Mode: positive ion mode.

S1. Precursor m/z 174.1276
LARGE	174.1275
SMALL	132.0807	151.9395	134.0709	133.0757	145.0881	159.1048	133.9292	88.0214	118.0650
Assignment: Mass differences fit C3H6 to 132.0807, C4H8 to 118.0650. Fragment formulas: 132.0807 C9H10N+, 118.0650 C8H8N+. [M+H]+ of C12H15N; best candidate, uncertain: 2,2,4-Trimethyl-1,2-dihydroquinoline, CC1=CC(C)(C)Nc2ccccc21. Retention 9.4 min.
Candidates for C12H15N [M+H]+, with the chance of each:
2,2,4-Trimethyl-1,2-dihydroquinoline, CC1=CC(C)(C)Nc2ccccc21 62%
other 38%

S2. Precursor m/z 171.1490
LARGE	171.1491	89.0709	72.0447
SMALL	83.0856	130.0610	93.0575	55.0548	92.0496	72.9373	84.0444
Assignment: [M+H]+ of C9H18N2O; best candidate, uncertain: 3-Cyclohexyl-1,1-dimethylurea, CN(C)C(=O)NC1CCCCC1. Retention 9.4 min.
Candidates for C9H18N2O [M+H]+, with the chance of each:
3-Cyclohexyl-1,1-dimethylurea, CN(C)C(=O)NC1CCCCC1 58%
other 42%

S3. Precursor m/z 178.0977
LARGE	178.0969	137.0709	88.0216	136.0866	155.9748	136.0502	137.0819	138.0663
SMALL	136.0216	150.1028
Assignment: Mass differences fit CO to 150.1028, C2H2O to 136.0866, C3H6 to 136.0502. Best ion formula, uncertain: C9H12N3O+. Retention 9.4 min.

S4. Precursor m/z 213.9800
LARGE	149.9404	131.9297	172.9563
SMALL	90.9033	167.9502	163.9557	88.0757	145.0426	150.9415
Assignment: Likely inorganic or metal-containing ion. Retention 9.4 min.

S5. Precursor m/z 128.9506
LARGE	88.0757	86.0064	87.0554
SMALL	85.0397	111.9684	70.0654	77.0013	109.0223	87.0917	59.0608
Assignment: No formula scored well. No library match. Retention 9.5 min.

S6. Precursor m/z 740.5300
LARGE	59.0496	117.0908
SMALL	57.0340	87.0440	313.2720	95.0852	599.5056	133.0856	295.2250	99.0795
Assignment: Low-mass fragments fit 117.0908 C6H13O2+, 95.0852 C7H11+, 87.0440 C4H7O2+, 59.0496 C3H7O+, 57.0340 C3H5O+. No formula scored well. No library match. Retention 9.5 min.

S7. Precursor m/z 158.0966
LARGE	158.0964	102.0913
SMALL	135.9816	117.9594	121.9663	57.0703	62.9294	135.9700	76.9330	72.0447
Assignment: No formula scored well. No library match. Retention 9.4 min.

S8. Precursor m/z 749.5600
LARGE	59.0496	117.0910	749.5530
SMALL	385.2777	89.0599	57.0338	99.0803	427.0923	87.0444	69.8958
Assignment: Low-mass fragments fit 117.0910 C6H13O2+, 99.0803 C6H11O+, 89.0599 C4H9O2+, 59.0496 C3H7O+, 57.0338 C3H5O+. No formula scored well. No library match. Retention 9.5 min.

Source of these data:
Species: Mus musculus
Acquired on: Q Exactive
This injection: extract: methanol-water (4:1); strain: C57BL/6N; material: serum; health: healthy; method: C18 reverse phase, positive mode, Q Exactive; treatment: control (no sleep deprivation)
Study: ONR Primary - plasma
Keywords: sleep, GNPS, plasma, metabolomics
Accession: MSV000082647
